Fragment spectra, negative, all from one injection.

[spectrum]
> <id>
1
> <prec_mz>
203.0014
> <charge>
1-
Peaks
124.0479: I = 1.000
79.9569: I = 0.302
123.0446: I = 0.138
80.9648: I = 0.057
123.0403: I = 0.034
C7H7O5S-; most likely C7H8O5S as [M-H]-. No structure assigned. Some main peaks are unassigned, so the spectrum may be mixed. It comes off at 0.8 min. Collision energy 35.

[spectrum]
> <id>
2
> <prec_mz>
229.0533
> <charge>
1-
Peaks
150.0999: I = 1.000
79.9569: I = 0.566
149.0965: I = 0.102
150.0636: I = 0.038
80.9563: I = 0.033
The ion is C10H13O4S-. A better scan would help confirm this. Some main peaks are unassigned, so the spectrum may be mixed. It comes off at 0.8 min. Collision energy 35.

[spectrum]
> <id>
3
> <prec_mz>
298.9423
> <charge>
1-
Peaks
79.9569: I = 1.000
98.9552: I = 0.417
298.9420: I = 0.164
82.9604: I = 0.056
Reads as inorganic or metal-containing ion. It comes off at 0.8 min. Collision energy 35.

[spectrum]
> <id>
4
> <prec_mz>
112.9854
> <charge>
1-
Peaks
68.9953: I = 1.000 = CF3- loss of CO2
40.0189: I = 0.040
Tentatively Trifluoroacetic acid, O=C(O)C(F)(F)F or a related isomer (C2HF3O2, [M-H]-). Class: Carboxylic acids and derivatives. It comes off at 0.8 min. Collision energy 35.
Ranked candidates for C2HF3O2 [M-H]-: 0.49 Trifluoroacetic acid, O=C(O)C(F)(F)F | 0.51 not listed

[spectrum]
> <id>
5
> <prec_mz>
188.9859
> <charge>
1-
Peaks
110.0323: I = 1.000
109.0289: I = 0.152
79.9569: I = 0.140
C6H5O5S-; most likely C6H6O5S as [M-H]-. No structure assigned. Some main peaks are unassigned, so the spectrum may be mixed. It comes off at 0.8 min. Collision energy 35.

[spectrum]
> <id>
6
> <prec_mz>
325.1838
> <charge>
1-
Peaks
183.0113: I = 1.000 = C8H7O3S-
325.1832: I = 0.807 = C18H29O3S- precursor
126.9044: I = 0.172
184.0192: I = 0.170 = C8H8O3S-•
197.0270: I = 0.077 = C9H9O3S-
79.9569: I = 0.044
198.0348: I = 0.042
170.0035: I = 0.034
Tentatively 4-dodecan-6-ylbenzenesulfonic acid, CCCCCCC(CCCCC)c1ccc(S(=O)(=O)O)cc1 or a related isomer (C18H30O3S, [M-H]-). It comes off at 0.8 min. Collision energy 35.
Ranked candidates for C18H30O3S [M-H]-: 0.30 4-dodecan-3-ylbenzenesulfonic acid, CCCCCCCCCC(CC)c1ccc(S(=O)(=O)O)cc1 | 0.09 4-dodecan-2-ylbenzenesulfonic acid, CCCCCCCCCCC(C)c1ccc(S(=O)(=O)O)cc1 | 0.03 4-dodecan-6-ylbenzenesulfonic acid, CCCCCCC(CCCCC)c1ccc(S(=O)(=O)O)cc1 | 0.03 4-(4,6,8-trimethylnonan-3-yl)benzenesulfonic acid, CCC(c1ccc(S(=O)(=O)O)cc1)C(C)CC(C)CC(C)C | 0.55 not listed

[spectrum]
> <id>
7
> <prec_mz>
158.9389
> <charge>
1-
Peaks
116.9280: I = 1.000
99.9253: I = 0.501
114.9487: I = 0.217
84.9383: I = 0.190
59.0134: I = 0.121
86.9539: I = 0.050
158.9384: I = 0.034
Reads as inorganic or metal-containing ion. It comes off at 0.8 min. Collision energy 35.

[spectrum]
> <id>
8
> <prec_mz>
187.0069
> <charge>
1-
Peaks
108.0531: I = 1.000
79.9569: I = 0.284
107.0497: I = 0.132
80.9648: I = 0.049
The ion is C7H7O4S-. Some main peaks are unassigned, so the spectrum may be mixed. It comes off at 0.8 min. Collision energy 35.

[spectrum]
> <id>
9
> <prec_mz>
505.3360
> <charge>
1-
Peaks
96.9596: I = 1.000 = HO4S-
476.2917: I = 0.059
187.0063: I = 0.045 = C7H7O4S-
C30H49O4S-; most likely C30H50O4S as [M-H]-. No structure assigned. A better scan would help confirm this. It comes off at 0.9 min. Collision energy 35.

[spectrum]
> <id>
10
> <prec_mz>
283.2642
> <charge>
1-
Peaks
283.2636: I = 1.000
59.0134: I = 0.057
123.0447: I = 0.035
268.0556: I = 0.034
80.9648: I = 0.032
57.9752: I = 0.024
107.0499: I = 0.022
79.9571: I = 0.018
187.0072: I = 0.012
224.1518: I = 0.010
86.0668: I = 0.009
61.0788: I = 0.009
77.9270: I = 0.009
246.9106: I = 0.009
The ion is C18H35O2-. It comes off at 0.9 min. Collision energy 35.

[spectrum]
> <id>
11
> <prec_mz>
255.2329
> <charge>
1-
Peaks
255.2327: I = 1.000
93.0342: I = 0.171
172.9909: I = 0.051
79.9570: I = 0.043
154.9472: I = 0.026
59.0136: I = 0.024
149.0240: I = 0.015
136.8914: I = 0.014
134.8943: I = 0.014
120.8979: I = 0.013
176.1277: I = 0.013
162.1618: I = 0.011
Tentative composition C16H31O2-. It comes off at 0.9 min. Collision energy 35.

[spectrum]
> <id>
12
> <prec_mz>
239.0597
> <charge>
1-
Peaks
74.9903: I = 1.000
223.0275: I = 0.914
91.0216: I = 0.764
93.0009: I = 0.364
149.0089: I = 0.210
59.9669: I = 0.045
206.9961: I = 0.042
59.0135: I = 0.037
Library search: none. Tentative formulas, best first: C8H15O6S-, score 0.42. Neutral losses: C6H10O4 to 93.0009. It comes off at 0.9 min. Collision energy 35.

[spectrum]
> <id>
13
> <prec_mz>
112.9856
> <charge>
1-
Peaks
68.9954: I = 1.000 = CF3- loss of CO2
41.0029: I = 0.043
40.0189: I = 0.040
Tentatively Trifluoroacetic acid, O=C(O)C(F)(F)F or a related isomer (C2HF3O2, [M-H]-). Class: Carboxylic acids and derivatives. It comes off at 0.9 min. Collision energy 35.
Ranked candidates for C2HF3O2 [M-H]-: 0.49 Trifluoroacetic acid, O=C(O)C(F)(F)F | 0.51 not listed

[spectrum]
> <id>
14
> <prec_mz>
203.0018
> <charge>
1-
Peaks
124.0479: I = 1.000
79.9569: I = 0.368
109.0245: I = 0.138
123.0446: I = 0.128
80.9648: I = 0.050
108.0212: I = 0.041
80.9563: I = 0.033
C7H7O5S-; most likely C7H8O5S as [M-H]-. No structure assigned. Some main peaks are unassigned, so the spectrum may be mixed. It comes off at 0.9 min. Collision energy 35.

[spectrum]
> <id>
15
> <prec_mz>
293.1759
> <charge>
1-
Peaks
221.1537: I = 1.000 = C14H21O2- loss of C3H4O2
220.1459: I = 0.520 = C14H20O2-•
236.1045: I = 0.509 = C13H16O4-•
193.1589: I = 0.278 = C13H21O-
96.9596: I = 0.230
136.0887: I = 0.200 = C9H12O-•
71.0134: I = 0.188 = C3H3O2-
192.1147: I = 0.167 = C12H16O2-•
293.1759: I = 0.083 = C17H25O4- precursor
249.1851: I = 0.072 = C16H25O2- loss of CO2
205.1225: I = 0.066 = C13H17O2- loss of C4H8O2
177.0913: I = 0.056 = C11H13O2-
78.9185: I = 0.041
[M-H]- of C17H26O4; probably CC(C)(C)C1=CC(O)(CCC(=O)O)C=C(C(C)(C)C)C1=O or a near isomer. Class: Prenol lipids. It comes off at 0.9 min. Collision energy 35.
Ranked candidates for C17H26O4 [M-H]-: 0.48 CC(C)(C)C1=CC(O)(CCC(=O)O)C=C(C(C)(C)C)C1=O | 0.52 not listed

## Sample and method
Organism: Homo sapiens
Mass spectrometer: Thermo Orbitrap Fusion Lumos Tribrid
Run details: treatment: CD19 CAR T cell therapy; clinical group: leukemia, long-term responder to CD19 CAR T therapy; method: HILIC negative; time: day 28 after CAR T infusion; material: bone marrow serum; sample source: Bone marrow serum
Data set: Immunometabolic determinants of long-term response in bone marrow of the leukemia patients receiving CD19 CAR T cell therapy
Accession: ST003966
